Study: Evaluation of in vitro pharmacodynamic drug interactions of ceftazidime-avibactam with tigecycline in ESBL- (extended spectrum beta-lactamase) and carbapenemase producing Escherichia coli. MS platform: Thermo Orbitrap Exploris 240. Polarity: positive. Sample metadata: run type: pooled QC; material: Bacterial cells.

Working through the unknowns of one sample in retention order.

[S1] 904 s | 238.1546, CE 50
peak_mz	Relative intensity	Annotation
84.081	999	C5H10N+
85.895	97
88.523	82
94.406	91
109.076	327	C6H9N2+
119.167	89
127.195	98
162.338	90
228.401	317
228.433	338
Call: Likely formula C12H19N3O2 ([M+H]+, ion C12H20N3O2+).

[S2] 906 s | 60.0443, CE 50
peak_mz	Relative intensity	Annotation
42.034	115	C2H4N+ loss of H2O
43.018	390	C2H3O+ loss of NH3
60.044	999	precursor
Call: Composition C2H6NO+; not identified further. Class: Carboximidic acids and derivatives. May be an in-source fragment.

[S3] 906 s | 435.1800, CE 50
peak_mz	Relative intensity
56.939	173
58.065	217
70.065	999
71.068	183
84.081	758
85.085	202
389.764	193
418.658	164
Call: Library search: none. No confident formula. Fragments with one fitting formula: 84.081 C5H10N+, 70.065 C4H8N+, 58.065 C3H8N+. The spectrum may be mixed.

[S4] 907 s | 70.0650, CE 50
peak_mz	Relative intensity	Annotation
43.054	12	C3H7+ loss of HCN
68.049	9
70.065	999	precursor
Call: Composition C4H8N+; not identified further.

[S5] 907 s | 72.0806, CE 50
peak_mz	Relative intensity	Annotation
55.054	622	C4H7+ loss of NH3
57.057	91
72.081	999	precursor
Call: Composition C4H10N+; not identified further. May be an in-source fragment.

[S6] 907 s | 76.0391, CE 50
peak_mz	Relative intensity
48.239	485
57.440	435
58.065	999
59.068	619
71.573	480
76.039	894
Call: Ion formula probably C2H6NO2+. Some main peaks are unassigned, so the spectrum may be mixed.

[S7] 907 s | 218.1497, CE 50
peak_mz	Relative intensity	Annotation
72.081	165	C4H10N+
79.459	94
84.081	999	C5H10N+
92.473	99
129.103	129
159.391	125
Call: Composition C9H20N3O3+; not identified further. Class: Carboxylic acids and derivatives.

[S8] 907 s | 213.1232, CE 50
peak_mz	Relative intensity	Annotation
68.049	462	C4H6N+
70.065	999	C4H8N+
85.906	386
159.017	523
Call: Likely formula C10H16N2O3 ([M+H]+, ion C10H17N2O3+).

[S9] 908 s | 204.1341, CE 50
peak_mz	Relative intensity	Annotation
84.081	999	C5H10N+
187.108	55	C8H15N2O3+ loss of NH3
Call: Tentatively lysylglycine, NCCCCC(N)C(=O)NCC(=O)O or a related isomer (C8H17N3O3, [M+H]+). Class: Carboxylic acids and derivatives.
Structure candidates for C8H17N3O3 [M+H]+, most likely first: lysylglycine, NCCCCC(N)C(=O)NCC(=O)O: 67%; other: 33%

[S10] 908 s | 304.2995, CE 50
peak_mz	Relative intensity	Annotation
58.065	85	C3H8N+
60.056	164
70.065	999	C4H8N+
84.044	42
91.054	202	C7H7+
112.087	110
116.071	47
175.119	128
212.236	46	C14H30N+ loss of C7H8
287.134	69
304.300	60	precursor
Call: Tentatively Benzododecinium, CCCCCCCCCCCC[N+](C)(C)Cc1ccccc1 or a related isomer (C21H38N, [M]+). The spectrum may be mixed.
Structure candidates for C21H38N [M]+, most likely first: Benzododecinium, CCCCCCCCCCCC[N+](C)(C)Cc1ccccc1: 68%; other: 32%

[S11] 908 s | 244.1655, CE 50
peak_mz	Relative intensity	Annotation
70.065	999	C4H8N+
76.926	97
84.081	658	C5H10N+
86.096	103	C5H12N+
130.087	161	C6H12NO2+
Call: Likely formula C11H21N3O3 ([M+H]+, ion C11H22N3O3+). Class: Carboxylic acids and derivatives.

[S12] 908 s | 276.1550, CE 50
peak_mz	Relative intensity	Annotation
56.049	32
84.081	999	C5H10N+
129.102	51	C6H13N2O+
Call: Tentatively lysylglutamic acid, NCCCCC(N)C(=O)NC(CCC(=O)O)C(=O)O or a related isomer (C11H21N3O5, [M+H]+). Class: Carboxylic acids and derivatives.
Structure candidates for C11H21N3O5 [M+H]+, most likely first: lysylglutamic acid, NCCCCC(N)C(=O)NC(CCC(=O)O)C(=O)O: 54%; gamma-Glutamyllysine, NCCCCC(NC(=O)CCC(N)C(=O)O)C(=O)O: 3%; other: 43%

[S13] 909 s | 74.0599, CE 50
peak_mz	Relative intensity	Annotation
46.065	41	C2H8N+ loss of CO
56.049	669	C3H6N+ loss of H2O
57.033	392	C3H5O+ loss of NH3
65.793	39
74.060	999	precursor
Call: Likely formula C3H7NO ([M+H]+, ion C3H8NO+).
Structure candidates for C3H7NO [M+H]+, most likely first: Aminoacetone, CC(=O)CN: 39%; Propanamide, CCC(N)=O: 9%; 2-aminoprop-2-en-1-ol, C=C(N)CO: 3%; other: 49%

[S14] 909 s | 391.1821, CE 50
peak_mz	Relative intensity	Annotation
60.044	34
70.065	156	C4H8N+
84.081	999	C5H10N+
101.107	35
112.087	41	C5H10N3+
129.102	146	C6H13N2O+
Call: Tentatively Lys-Glu-Asp, NCCCCC(N)C(=O)NC(CCC(=O)O)C(=O)NC(CC(=O)O)C(=O)O or a related isomer (C15H26N4O8, [M+H]+).
Structure candidates for C15H26N4O8 [M+H]+, most likely first: Lys-Asp-Glu, NCCCCC(N)C(=O)NC(CC(=O)O)C(=O)NC(CCC(=O)O)C(=O)O: 14%; Lys-Glu-Asp, NCCCCC(N)C(=O)NC(CCC(=O)O)C(=O)NC(CC(=O)O)C(=O)O: 6%; other: 80%

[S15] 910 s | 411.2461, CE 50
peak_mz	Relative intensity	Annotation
70.065	999	C4H8N+
80.896	135
110.071	640	C5H8N3+
112.087	322	C5H10N3+
115.087	156	C5H11N2O+
146.998	144
156.077	450	C6H10N3O2+
211.155	307	C10H19N4O+
257.160	189	C11H21N4O3+
274.188	374	C11H24N5O3+
411.248	254	precursor
Call: Tentatively CC(C)C(NC(=O)C(N)CCCN=C(N)N)C(=O)NC(Cc1cnc[nH]1)C(=O)O or a related isomer (C17H30N8O4, [M+H]+). Class: Polypeptides.
Structure candidates for C17H30N8O4 [M+H]+, most likely first: CC(C)C(NC(=O)C(N)CCCN=C(N)N)C(=O)NC(Cc1cnc[nH]1)C(=O)O: 66%; other: 34%
